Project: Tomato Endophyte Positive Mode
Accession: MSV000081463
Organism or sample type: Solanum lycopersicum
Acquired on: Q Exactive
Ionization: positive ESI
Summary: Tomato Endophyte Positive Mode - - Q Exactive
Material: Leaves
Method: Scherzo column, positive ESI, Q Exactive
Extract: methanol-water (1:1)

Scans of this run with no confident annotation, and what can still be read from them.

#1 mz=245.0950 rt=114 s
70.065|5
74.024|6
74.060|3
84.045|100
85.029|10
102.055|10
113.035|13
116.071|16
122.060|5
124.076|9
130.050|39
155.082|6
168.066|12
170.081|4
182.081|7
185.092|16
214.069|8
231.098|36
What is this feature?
Best ion formula, uncertain: C10H17N2O3S+. Likely class: Carboxylic acids and derivatives.
Peaks:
70.065 C4H8N+
74.024 C2H4NO2+
84.045 C4H6NO+
85.029 C4H5O2+
102.055 C4H8NO2+
113.035 C4H5N2O2+
116.071 C5H10NO2+
122.060 C7H8NO+
124.076 C7H10NO+
130.050 C5H8NO3+
155.082 C7H11N2O2+ (C3H6OS lost)
168.066 C8H10NO3+ (C2H7NS lost)
182.081 C9H12NO3+ (CH5NS lost)
185.092 C8H13N2O3+ (C2H4S lost)

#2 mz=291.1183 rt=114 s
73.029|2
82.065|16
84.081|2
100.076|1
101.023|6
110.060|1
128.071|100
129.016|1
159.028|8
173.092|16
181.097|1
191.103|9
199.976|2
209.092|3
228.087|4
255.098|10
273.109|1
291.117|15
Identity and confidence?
Tentatively N-succinyl-LL-2,6-diaminopimelic acid, NC(CCCC(NC(=O)CCC(=O)O)C(=O)O)C(=O)O (C11H18N2O7, [M+H]+). Likely class: Carboxylic acids and derivatives.
Peaks:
82.065 C5H8N+
101.023 C4H5O3+
128.071 C6H10NO2+
173.092 C7H13N2O3+
191.103 C7H15N2O4+
228.087 C10H14NO5+ (CH5NO2 lost)
255.098 C11H15N2O5+ (2 H2O lost)
291.117 C11H19N2O7+ precursor
Candidates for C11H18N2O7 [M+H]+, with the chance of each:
N-succinyl-LL-2,6-diaminopimelic acid, NC(CCCC(NC(=O)CCC(=O)O)C(=O)O)C(=O)O 0.68
other 0.32

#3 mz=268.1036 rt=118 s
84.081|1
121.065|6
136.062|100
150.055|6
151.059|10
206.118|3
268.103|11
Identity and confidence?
[M+H]+ of C10H13N5O4, probably Adenosine, Nc1ncnc2c1ncn2C1OC(CO)C(O)C1O. Likely class: Purine nucleosides.
Peaks:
136.062 C5H6N5+ protonated adenine
150.055 C8H8NO2+
268.103 C10H14N5O4+ precursor
Candidates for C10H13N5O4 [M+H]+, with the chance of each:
Adenosine, Nc1ncnc2c1ncn2C1OC(CO)C(O)C1O 0.75
other 0.25

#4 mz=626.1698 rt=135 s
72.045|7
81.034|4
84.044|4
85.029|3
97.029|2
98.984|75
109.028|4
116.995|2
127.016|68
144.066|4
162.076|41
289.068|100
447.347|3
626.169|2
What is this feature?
Small ions: 72.045 C3H6NO+. Formula candidates: C25H33NNaO16+ 0.34; C20H37NO19P+ 0.34. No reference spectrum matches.

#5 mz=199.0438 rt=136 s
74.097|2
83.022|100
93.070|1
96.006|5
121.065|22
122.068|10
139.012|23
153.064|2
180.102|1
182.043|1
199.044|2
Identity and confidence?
[M+Na]+ of C4H8N4O4, probably Allantoic acid, NC(=O)NC(NC(N)=O)C(=O)O. Likely class: Carboxylic acids and derivatives.
Peaks:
96.006 C2H3NNaO2+
139.012 C3H4N2NaO3+ (CH4N2O lost)
199.044 C4H8N4NaO4+ precursor
Candidates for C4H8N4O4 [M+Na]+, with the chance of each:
Allantoic acid, NC(=O)NC(NC(N)=O)C(=O)O 0.84
other 0.16

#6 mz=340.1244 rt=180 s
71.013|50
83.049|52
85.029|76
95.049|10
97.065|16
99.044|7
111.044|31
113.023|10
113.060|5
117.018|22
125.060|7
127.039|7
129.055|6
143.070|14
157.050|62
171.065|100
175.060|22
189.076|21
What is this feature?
C12H22NO10+; most likely C12H18O10 as [M+NH4]+. No structure assigned.
Peaks:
71.013 C3H3O2+
83.049 C5H7O+
85.029 C4H5O2+
95.049 C6H7O+
97.065 C6H9O+
99.044 C5H7O2+
111.044 C6H7O2+
113.023 C5H5O3+
113.060 C6H9O2+
117.018 C4H5O4+
125.060 C7H9O2+
127.039 C6H7O3+
129.055 C6H9O3+
143.070 C7H11O3+
157.050 C7H9O4+
171.065 C8H11O4+
175.060 C7H11O5+
189.076 C8H13O5+
Candidates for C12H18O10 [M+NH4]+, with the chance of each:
Lepidimoic acid, CC1OC(O)C(OC2OC(C(=O)O)=CC(O)C2O)C(O)C1O 0.17
CC(O)C(O)C(O)C(C=O)OC1OC(C(=O)O)=CC(O)C1O 0.03
other 0.80

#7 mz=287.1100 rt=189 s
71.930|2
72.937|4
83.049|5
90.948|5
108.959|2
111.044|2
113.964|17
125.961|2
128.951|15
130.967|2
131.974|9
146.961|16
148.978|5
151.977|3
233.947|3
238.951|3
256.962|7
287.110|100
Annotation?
Probably not a sample metabolite as such: iron adduct ion, FeC16H23O+.

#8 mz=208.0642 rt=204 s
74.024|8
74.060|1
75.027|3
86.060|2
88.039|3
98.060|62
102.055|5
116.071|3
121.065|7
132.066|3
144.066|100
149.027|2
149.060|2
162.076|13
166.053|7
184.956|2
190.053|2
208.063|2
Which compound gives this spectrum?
Tentatively N-Acetylmethionine sulfoxide, CC(=O)NC(CCS(C)=O)C(=O)O (C7H13NO4S, [M+H]+). Likely class: Carboxylic acids and derivatives.
Peaks:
74.024 C2H4NO2+
98.060 C5H8NO+
102.055 C4H8NO2+
144.066 C6H10NO3+ (CH4OS lost)
162.076 C6H12NO4+ (CH2S lost)
166.053 C5H12NO3S+ (C2H2O lost)
208.063 C7H14NO4S+ precursor
Candidates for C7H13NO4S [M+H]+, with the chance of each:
N-Acetylmethionine sulfoxide, CC(=O)NC(CCS(C)=O)C(=O)O 0.55
other 0.45

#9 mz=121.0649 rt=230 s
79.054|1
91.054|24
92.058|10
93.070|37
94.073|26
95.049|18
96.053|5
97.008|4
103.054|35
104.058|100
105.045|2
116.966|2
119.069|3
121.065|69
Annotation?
Ion formula C8H9O+; adduct and structure open.

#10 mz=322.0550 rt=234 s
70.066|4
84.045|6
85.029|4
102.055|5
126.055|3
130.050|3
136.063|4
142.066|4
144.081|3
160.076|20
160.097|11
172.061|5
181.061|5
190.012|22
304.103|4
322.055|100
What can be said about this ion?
Neutral losses: C5H8O4 to 190.012. Small ions: 142.066 C10H8N+, 130.050 C5H8NO3+, 126.055 C6H8NO2+, 102.055 C4H8NO2+, 85.029 C4H5O2+, 84.045 C4H6NO+, 70.066 C4H8N+. No formula scored well. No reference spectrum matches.

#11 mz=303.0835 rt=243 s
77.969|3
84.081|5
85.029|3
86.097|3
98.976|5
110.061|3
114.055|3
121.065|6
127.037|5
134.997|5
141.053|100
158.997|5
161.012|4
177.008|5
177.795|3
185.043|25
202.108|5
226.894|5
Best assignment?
Small ions: 121.065 C8H9O+, 84.081 C5H10N+. No formula scored well. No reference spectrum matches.

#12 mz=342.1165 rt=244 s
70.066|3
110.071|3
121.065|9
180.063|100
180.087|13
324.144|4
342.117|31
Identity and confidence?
Best ion formula, uncertain: C13H21NNaO8+.
Peaks:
121.065 C8H9O+
180.063 C7H11NNaO3+
180.087 C6H14NO5+
342.117 C13H21NNaO8+ precursor

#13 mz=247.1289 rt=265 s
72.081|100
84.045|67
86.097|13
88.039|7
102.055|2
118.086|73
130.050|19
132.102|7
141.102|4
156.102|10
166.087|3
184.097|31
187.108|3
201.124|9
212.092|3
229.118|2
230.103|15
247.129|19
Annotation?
Tentatively gamma-glutamylvaline, CC(C)C(NC(=O)CCC(N)C(=O)O)C(=O)O (C10H18N2O5, [M+H]+). Likely class: Carboxylic acids and derivatives.
Peaks:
72.081 C4H10N+
84.045 C4H6NO+
86.097 C5H12N+
88.039 C3H6NO2+
118.086 C5H12NO2+
130.050 C5H8NO3+
132.102 C6H14NO2+
156.102 C8H14NO2+ (C2H5NO3 lost)
184.097 C9H14NO3+ (CH5NO2 lost)
201.124 C9H17N2O3+ (CH2O2 lost)
230.103 C10H16NO5+ (NH3 lost)
247.129 C10H19N2O5+ precursor
Candidates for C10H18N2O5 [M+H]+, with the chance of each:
gamma-glutamylvaline, CC(C)C(NC(=O)CCC(N)C(=O)O)C(=O)O 0.70
2-amino-5-[[(1S)-1-carboxybutyl]amino]-5-oxopentanoic acid, CCCC(NC(=O)CCC(N)C(=O)O)C(=O)O 0.04
other 0.26

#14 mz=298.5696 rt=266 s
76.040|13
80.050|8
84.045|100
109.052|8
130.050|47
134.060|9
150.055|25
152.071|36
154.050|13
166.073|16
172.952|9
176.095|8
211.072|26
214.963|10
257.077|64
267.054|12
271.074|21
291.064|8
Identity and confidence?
Small ions: 84.045 C4H6NO+, 80.050 C5H6N+, 76.040 C2H6NO2+. No formula scored well. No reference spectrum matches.

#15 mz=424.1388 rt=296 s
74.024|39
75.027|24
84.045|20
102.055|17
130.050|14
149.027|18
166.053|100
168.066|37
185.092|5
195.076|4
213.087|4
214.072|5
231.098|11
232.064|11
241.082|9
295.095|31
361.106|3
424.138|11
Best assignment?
C15H26N3O9S+; most likely C15H25N3O9S as [M+H]+. No structure assigned.
Peaks:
74.024 C2H4NO2+
75.027 C3H7S+
84.045 C4H6NO+
102.055 C4H8NO2+
130.050 C5H8NO3+
149.027 C5H9O3S+
166.053 C5H12NO3S+
168.066 C8H10NO3+
185.092 C8H13N2O3+
195.076 C9H11N2O3+
214.072 C9H12NO5+
231.098 C9H15N2O5+
232.064 C9H14NO4S+
241.082 C10H13N2O5+
295.095 C10H19N2O6S+
424.138 C15H26N3O9S+ precursor
Candidates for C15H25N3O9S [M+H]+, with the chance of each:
CS(=O)CCC(NC(=O)C(CCC(=O)O)NC(=O)C(N)CCC(=O)O)C(=O)O (in silico) 0.06
CS(=O)CCC(NC(=O)C(CCC(=O)O)NC(=O)CCC(N)C(=O)O)C(=O)O (in silico) 0.05
CS(=O)CCC(NC(=O)CCC(NC(=O)CCC(N)C(=O)O)C(=O)O)C(=O)O (in silico) 0.03
other 0.86

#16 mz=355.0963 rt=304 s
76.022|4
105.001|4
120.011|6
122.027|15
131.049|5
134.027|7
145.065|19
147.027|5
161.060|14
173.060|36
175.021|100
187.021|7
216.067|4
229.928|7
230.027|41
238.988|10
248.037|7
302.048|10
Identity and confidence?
Formula candidates: C15H19N2O6S+ 0.35. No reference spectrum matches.

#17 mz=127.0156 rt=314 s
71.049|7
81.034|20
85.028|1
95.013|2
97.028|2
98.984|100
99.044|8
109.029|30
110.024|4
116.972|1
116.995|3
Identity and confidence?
Tentatively Ethyl dihydrogen phosphate, CCOP(=O)(O)O or a related isomer (C2H7O4P, [M+H]+). Likely class: Organic phosphoric acids and derivatives.
Peaks:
98.984 H4O4P+ (C2H4 lost)
Candidates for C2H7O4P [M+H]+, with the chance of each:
Ethyl dihydrogen phosphate, CCOP(=O)(O)O 0.47
other 0.53

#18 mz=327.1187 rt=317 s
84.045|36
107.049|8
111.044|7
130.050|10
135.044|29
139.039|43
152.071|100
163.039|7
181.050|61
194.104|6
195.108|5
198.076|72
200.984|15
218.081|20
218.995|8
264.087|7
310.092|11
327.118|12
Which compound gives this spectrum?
[M+H]+ of C14H18N2O7, probably NC(CCC(=O)NC(Cc1ccc(O)c(O)c1)C(=O)O)C(=O)O. Likely class: Carboxylic acids and derivatives.
Peaks:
84.045 C4H6NO+
107.049 C7H7O+ hydroxybenzyl
111.044 C6H7O2+ from *c1ccc(O)c(O)c1
130.050 C5H8NO3+ from *C(=O)CCC(N)C(=O)O
135.044 C8H7O2+
139.039 C7H7O3+
152.071 C8H10NO2+
163.039 C9H7O3+
181.050 C9H9O4+ from *C(Cc1ccc(O)c(O)c1)C(=O)O
198.076 C9H12NO4+ from *NC(Cc1ccc(O)c(O)c1)C(=O)O
218.081 C12H12NO3+
264.087 C13H14NO5+ (CH5NO2 lost)
310.092 C14H16NO7+ (NH3 lost)
327.118 C14H19N2O7+ precursor
Candidates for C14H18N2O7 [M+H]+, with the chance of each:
NC(CCC(=O)NC(Cc1ccc(O)c(O)c1)C(=O)O)C(=O)O 0.71
other 0.29

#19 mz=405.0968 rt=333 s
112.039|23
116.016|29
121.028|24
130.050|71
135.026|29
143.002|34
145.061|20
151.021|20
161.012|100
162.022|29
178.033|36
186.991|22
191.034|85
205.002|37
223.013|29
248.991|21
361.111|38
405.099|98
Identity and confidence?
Probably not a sample metabolite as such: calcium adduct ion, CaC11H27NO10S+.

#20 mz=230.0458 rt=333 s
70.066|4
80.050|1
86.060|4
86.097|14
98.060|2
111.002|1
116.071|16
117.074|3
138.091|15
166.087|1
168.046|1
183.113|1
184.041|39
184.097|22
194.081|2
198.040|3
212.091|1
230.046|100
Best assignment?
Best ion formula, uncertain: C7H13NNaO4S+.
Peaks:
70.066 C4H8N+
86.060 C4H8NO+
86.097 C5H12N+
98.060 C5H8NO+
116.071 C5H10NO2+
184.041 C6H11NNaO2S+ (CH2O2 lost)
230.046 C7H13NNaO4S+ precursor

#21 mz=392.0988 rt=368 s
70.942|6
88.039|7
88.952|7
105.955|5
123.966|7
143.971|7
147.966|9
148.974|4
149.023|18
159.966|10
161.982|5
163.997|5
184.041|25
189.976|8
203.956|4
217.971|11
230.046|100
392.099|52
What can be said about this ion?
Neutral losses: C6H10O5 to 230.046. Small ions: 88.039 C3H6NO2+. No formula scored well. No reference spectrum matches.

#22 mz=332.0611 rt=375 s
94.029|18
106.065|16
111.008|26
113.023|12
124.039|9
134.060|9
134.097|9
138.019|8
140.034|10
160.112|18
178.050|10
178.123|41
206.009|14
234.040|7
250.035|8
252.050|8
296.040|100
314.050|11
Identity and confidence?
C12H14NO10+; most likely C12H13NO10 as [M+H]+. No structure assigned.
Peaks:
94.029 C5H4NO+
106.065 C7H8N+
111.008 C5H3O3+
113.023 C5H5O3+
124.039 C6H6NO2+
134.060 C8H8NO+
138.019 C6H4NO3+
140.034 C6H6NO3+
178.050 C9H8NO3+
234.040 C11H8NO5+ (CH6O5 lost)
250.035 C11H8NO6+ (CH6O4 lost)
252.050 C11H10NO6+ (CH4O4 lost)
296.040 C12H10NO8+ (2 H2O lost)
314.050 C12H12NO9+ (H2O lost)
Candidates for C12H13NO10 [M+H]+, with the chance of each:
O=C1OC(C(O)CO)C(=O)C1=NC1=C(O)C(C(O)CO)OC1=O 0.48
other 0.52

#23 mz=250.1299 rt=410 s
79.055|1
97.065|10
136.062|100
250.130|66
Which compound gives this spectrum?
C11H16N5O2+; most likely C11H15N5O2 as [M+H]+. No structure assigned.
Peaks:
97.065 C6H9O+
136.062 C5H6N5+
250.130 C11H16N5O2+ precursor
Candidates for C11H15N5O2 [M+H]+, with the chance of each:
Nc1ncnc2c1ncn2C1CC(CO)C1CO 0.24
2-(6-aminopurin-9-yl)-5-(hydroxymethyl)cyclopentan-1-ol, Nc1ncnc2c1ncn2C1CCC(CO)C1O 0.07
4-(6-aminopurin-9-yl)-2-(hydroxymethyl)cyclopentan-1-ol, Nc1ncnc2c1ncn2C1CC(O)C(CO)C1 0.07
3-(6-aminopurin-9-yl)-5-methylcyclopentane-1,2-diol, CC1CC(n2cnc3c(N)ncnc32)C(O)C1O 0.03
CC1CC(n2ncc3c(N)ncnc32)C(O)C1O 0.03
other 0.56

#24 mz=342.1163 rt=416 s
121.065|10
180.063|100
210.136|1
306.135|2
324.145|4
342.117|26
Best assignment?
Neutral losses: C6H10O5 to 180.063. Small ions: 121.065 C8H9O+. Formula candidates: C13H21NNaO8+ 0.35. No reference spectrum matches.

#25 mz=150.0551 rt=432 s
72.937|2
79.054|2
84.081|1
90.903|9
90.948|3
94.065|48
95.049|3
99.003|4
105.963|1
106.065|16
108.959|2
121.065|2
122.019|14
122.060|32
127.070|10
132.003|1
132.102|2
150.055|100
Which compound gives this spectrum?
C8H8NO2+; most likely C8H7NO2 as [M+H]+. No structure assigned. A better scan would help confirm this.
Peaks:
79.054 C6H7+ (C2HNO2 lost)
94.065 C6H8N+ (C2O2 lost)
95.049 C6H7O+ (C2HNO lost)
106.065 C7H8N+ (CO2 lost)
122.060 C7H8NO+ (CO lost)
150.055 C8H8NO2+ precursor
